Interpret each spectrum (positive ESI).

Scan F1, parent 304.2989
91.055/84 C7H7+
92.059/6
105.071/2
121.065/2
133.064/11
137.059/5
149.059/5
161.058/3
165.054/3
177.054/3
191.069/6
207.065/3
212.237/100 C14H30N+ (C7H8 lost)
213.240/13
304.299/76 C21H38N+ (precursor)
Call: [M]+ of C21H38N; probably Benzododecinium, CCCCCCCCCCCC[N+](C)(C)Cc1ccccc1 or a near isomer. Likely class: Benzene and substituted derivatives. This scan alone may not settle the call. Elutes at 6.9 min.
Possible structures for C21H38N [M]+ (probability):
- Benzododecinium, CCCCCCCCCCCC[N+](C)(C)Cc1ccccc1: 90%
- other: 10%

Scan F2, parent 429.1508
83.050/19 C5H7O+
113.060/15 C6H9O2+
133.065/56 C9H9O+
137.059/42 C8H9O2+
147.043/14
149.060/17 C9H9O2+
151.077/14 C9H11O2+
161.059/20
165.054/28
176.046/20
177.053/46
179.069/27
189.091/33
191.070/100
192.075/17
207.065/67
207.099/17
208.071/25
209.080/97
217.084/28
218.092/21
219.101/63
233.114/24 C12H18NaO3+
235.059/56
247.094/19
261.113/16
263.092/11
329.098/38 C16H18NaO6+
Call: Likely formula C21H26O8 ([M+Na]+, ion C21H26NaO8+). Likely class: Benzodioxoles. This scan alone may not settle the call. Elutes at 6.9 min.
Possible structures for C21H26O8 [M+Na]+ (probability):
- CC=C(C)C(=O)OC(c1cc(OC)c2c(c1)OCO2)C(C)OC(=O)C1(C)OC1C: 15%
- COc1cc(C(OC(=O)C=C(C)C)C(C)OC(=O)C2(C)OC2C)cc2c1OCO2: 12%
- other: 73%

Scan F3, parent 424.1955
113.060/16 C6H9O2+
133.065/55 C9H9O+
137.060/29 C8H9O2+
149.060/18 C9H9O2+
151.076/16 C9H11O2+
161.060/25 C10H9O2+
165.053/17 C9H9O3+
177.054/40 C10H9O3+
179.069/27 C10H11O3+
189.091/26 C12H13O2+
191.070/100 C11H11O3+
192.073/13
203.106/16 C13H15O2+
207.064/68 C11H11O4+
207.101/19 C12H15O3+
208.071/17
209.080/80 C11H13O4+
210.083/11
217.084/21 C13H13O3+
218.091/13
219.101/64 C13H15O3+
233.115/22 C14H17O3+
235.059/51 C12H11O5+
235.097/15 C13H15O4+
247.096/22 C14H15O4+
261.111/17 C15H17O4+
263.089/14 C14H15O5+
289.105/11 C16H17O5+
Call: Likely formula C21H26O8 ([M+NH4]+, ion C21H30NO8+). This ion alone may not settle the call. Elutes at 6.9 min.

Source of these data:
Source given for the study: food metagenome
Instrument: maXis
Extract: ethanol
Method: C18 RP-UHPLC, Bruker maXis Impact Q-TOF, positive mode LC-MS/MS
Material: food and beverage
Dataset: Global Foodomics dataset 3500
MassIVE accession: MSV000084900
